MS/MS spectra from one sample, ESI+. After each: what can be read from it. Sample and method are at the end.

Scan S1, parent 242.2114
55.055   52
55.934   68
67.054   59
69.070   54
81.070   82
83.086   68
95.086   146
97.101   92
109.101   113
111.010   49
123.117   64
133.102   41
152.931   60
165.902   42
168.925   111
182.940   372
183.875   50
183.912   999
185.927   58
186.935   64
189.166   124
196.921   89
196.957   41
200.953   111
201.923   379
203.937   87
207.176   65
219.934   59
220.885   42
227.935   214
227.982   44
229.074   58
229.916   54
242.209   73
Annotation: The ion is C14H28NO2+. This ion alone may not settle the call. Some main peaks are unassigned, so the spectrum may be mixed. The spectrum may be mixed. Observed at 12.7 min. CE 32.

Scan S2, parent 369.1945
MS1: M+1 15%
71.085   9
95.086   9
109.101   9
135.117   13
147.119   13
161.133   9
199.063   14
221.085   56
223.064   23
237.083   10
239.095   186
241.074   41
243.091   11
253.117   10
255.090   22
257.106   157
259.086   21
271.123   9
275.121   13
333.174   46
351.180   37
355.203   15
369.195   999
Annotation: Neutral losses: 2 H2O to 333.174. Small ions: 161.133 C12H17+, 135.117 C10H15+. Ranked ion formulas (unconfirmed): C16H33O7S+ 0.36. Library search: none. Observed at 12.7 min. CE 32.

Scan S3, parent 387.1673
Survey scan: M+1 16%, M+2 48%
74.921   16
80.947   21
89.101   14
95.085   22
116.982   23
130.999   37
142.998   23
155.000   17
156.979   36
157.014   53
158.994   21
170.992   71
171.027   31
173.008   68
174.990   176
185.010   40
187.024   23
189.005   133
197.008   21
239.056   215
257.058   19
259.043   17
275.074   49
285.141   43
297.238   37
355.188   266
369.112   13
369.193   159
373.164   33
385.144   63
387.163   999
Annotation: Small ions: 157.014 C6H5O5+, 142.998 C5H3O5+. No confident formula. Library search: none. Observed at 12.7 min. CE 32.

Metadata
MS platform: Thermo Q Exactive HF-X Orbitrap
Preparation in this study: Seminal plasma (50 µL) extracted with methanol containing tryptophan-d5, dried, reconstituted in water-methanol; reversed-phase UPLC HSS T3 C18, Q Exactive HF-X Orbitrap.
This injection: run type: pooled QC; material: Seminal plasma; chromatography: Reversed phase; Acquity UPLC HSS T3 C18 (100 x 2.1mm, 1.8um)
Title: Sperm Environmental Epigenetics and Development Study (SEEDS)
